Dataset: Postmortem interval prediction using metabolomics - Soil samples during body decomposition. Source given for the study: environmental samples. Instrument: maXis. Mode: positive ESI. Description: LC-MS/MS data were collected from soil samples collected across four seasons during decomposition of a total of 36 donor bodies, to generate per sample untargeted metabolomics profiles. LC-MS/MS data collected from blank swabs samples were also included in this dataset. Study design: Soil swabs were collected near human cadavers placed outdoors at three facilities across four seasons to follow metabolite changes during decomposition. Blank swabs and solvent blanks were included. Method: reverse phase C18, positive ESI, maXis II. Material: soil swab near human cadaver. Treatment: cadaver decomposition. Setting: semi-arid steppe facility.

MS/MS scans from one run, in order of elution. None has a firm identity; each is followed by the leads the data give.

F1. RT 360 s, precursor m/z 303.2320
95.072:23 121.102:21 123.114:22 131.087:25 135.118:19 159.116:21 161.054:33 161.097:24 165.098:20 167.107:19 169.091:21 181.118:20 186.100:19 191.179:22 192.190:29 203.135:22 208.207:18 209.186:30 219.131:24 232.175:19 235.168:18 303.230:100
Neutral losses: C5H8 to 235.168. Ion formula C20H31O2+; adduct and structure open. A better scan would help confirm this. Much of the strong signal is not assigned to this ion.

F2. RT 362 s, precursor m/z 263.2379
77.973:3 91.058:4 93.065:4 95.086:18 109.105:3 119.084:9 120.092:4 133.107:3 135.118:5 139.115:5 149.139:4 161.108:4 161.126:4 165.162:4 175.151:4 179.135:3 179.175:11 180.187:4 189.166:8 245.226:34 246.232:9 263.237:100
Assigned ions: 245.226 C18H29+, 135.118 C10H15+, 119.084 C9H11+, 95.086 C7H11+. Tentative composition C18H31O+.

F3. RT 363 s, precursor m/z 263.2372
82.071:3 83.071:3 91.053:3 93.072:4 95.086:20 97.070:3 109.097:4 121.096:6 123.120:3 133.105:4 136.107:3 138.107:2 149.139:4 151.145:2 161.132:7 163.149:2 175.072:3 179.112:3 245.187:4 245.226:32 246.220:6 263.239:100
Neutral losses: H2O to 245.226. Ion formula C18H31O+; adduct and structure open.

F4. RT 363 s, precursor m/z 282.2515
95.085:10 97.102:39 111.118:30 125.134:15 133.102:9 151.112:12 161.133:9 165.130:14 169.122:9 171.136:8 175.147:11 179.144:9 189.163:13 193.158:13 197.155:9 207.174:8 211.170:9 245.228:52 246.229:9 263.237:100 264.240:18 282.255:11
Tentative composition C18H33O2+. The selected precursor is its M+1 isotope peak.

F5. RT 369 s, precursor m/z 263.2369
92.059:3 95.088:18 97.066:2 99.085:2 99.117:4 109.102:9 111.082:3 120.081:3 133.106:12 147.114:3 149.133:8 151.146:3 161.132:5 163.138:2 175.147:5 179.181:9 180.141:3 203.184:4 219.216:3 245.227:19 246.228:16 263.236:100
Neutral losses: H2O to 245.227. Low-mass fragments fit 149.133 C11H17+, 109.102 C8H13+, 99.117 C7H15+. No formula scored well. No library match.

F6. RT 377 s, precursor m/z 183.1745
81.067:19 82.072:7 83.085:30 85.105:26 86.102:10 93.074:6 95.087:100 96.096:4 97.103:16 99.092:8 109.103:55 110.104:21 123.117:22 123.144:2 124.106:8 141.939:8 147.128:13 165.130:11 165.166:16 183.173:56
Neutral losses: H2O to 165.166. C12H23O+; most likely C12H24O2 as [M+H-H2O]+. No structure assigned. A better scan would help confirm this.
Ranked candidates for C12H24O2 [M+H-H2O]+: Dodecanoic acid, CCCCCCCCCCCC(=O)O, p=0.23; something else, p=0.77

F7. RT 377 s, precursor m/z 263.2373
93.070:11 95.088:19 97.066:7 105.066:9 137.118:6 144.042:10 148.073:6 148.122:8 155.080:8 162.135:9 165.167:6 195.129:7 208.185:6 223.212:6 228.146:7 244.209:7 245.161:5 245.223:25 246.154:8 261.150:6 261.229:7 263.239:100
Tentative composition C18H31O+. A better scan would help confirm this.

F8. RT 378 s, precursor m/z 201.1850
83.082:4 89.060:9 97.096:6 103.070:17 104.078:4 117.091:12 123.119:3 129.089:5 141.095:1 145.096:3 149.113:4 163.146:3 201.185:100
C12H25O2+; most likely C12H24O2 as [M+H]+. No structure assigned.

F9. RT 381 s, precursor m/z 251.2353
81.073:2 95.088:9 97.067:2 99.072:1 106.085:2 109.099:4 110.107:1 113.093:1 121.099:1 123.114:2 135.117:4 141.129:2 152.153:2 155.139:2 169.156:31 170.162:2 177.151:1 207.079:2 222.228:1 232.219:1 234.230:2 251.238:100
Ion formula C17H31O+; adduct and structure open. A better scan would help confirm this.

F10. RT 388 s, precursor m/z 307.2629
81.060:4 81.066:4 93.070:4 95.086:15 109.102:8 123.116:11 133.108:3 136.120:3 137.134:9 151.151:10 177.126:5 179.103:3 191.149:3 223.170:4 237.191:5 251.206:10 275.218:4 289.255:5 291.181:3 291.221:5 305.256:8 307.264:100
Neutral losses: H2O to 289.255. Ion formula C20H35O2+; adduct and structure open.

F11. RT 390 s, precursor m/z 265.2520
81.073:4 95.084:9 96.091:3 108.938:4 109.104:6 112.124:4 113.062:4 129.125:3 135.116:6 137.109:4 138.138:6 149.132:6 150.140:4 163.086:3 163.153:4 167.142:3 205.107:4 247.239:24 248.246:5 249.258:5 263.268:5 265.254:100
Ion formula C18H33O+; adduct and structure open.

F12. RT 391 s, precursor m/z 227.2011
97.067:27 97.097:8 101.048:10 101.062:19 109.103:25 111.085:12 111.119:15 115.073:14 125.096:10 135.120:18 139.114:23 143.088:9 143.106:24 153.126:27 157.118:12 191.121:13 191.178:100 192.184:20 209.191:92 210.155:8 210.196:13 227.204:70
Neutral losses: H2O to 209.191. Candidate ion formulas, none certain: C14H27O2+, score 0.80. The first would be C14H26O2 as [M+H]+. Under C14H27O2+: fragment formulas: 209.191 C14H25O+, 191.178 C14H23+. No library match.

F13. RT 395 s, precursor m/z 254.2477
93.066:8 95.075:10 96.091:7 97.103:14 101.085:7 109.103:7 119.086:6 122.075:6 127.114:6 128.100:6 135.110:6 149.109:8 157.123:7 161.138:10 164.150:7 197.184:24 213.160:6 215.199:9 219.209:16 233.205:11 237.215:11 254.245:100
Tentative composition C16H32NO+. A better scan would help confirm this.

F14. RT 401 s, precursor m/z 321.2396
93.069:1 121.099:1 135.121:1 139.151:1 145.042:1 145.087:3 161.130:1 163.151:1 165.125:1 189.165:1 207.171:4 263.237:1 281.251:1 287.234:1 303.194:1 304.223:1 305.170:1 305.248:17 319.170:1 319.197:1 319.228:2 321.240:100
Tentative composition C18H34NaO3+. This ion alone may not settle the call.

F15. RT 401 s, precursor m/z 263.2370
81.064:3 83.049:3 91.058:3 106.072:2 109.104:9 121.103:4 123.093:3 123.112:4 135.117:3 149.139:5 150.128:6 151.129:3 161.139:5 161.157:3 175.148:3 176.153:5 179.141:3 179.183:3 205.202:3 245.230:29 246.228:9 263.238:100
Tentative composition C18H31O+.

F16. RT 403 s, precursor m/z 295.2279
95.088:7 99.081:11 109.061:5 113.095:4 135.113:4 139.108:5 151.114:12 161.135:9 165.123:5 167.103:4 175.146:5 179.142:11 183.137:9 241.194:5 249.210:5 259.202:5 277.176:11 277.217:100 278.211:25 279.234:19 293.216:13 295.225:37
Neutral losses: H2O to 277.217. C18H31O3+; most likely C18H30O3 as [M+H]+. No structure assigned.

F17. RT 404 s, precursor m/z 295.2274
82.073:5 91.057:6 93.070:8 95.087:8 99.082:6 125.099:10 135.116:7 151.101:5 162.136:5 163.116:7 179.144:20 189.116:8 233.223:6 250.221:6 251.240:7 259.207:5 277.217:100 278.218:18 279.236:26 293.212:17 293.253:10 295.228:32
Neutral losses: H2O to 277.217. C18H31O3+; most likely C18H30O3 as [M+H]+. No structure assigned.

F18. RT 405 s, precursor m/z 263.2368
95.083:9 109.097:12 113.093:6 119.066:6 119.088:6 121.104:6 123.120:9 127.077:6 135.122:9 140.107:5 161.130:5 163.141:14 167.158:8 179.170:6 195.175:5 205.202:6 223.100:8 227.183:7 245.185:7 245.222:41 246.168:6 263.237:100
Neutral losses: C5H8 to 195.175. Tentative composition C18H31O+.

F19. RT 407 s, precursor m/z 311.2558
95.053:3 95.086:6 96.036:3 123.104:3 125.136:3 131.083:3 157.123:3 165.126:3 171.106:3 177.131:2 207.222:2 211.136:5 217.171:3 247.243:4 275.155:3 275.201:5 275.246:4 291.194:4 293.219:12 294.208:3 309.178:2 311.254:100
Neutral losses: CH2O2 + H2O to 247.243. Ion formula C17H36NaO3+; adduct and structure open. This ion alone may not settle the call.

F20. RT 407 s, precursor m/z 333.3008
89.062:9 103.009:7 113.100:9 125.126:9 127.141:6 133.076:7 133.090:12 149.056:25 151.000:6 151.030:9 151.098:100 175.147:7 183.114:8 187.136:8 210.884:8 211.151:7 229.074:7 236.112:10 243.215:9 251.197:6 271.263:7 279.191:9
Tentative composition C19H41O4+. A better scan would help confirm this. Much of the strong signal is not assigned to this ion.

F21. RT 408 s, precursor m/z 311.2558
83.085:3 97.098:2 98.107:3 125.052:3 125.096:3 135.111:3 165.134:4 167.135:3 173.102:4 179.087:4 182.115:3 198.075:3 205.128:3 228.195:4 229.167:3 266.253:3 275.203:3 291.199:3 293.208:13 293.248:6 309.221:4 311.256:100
Neutral losses: H2O to 293.248. Tentative composition C19H35O3+. This spectrum alone may not be enough to confirm it.

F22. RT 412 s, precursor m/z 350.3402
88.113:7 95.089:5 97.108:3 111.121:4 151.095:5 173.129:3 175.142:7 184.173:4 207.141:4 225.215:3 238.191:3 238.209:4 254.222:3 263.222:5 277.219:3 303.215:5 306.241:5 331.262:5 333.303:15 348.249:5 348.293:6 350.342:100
Low-mass fragments fit 88.113 C5H14N+. No formula scored well. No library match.
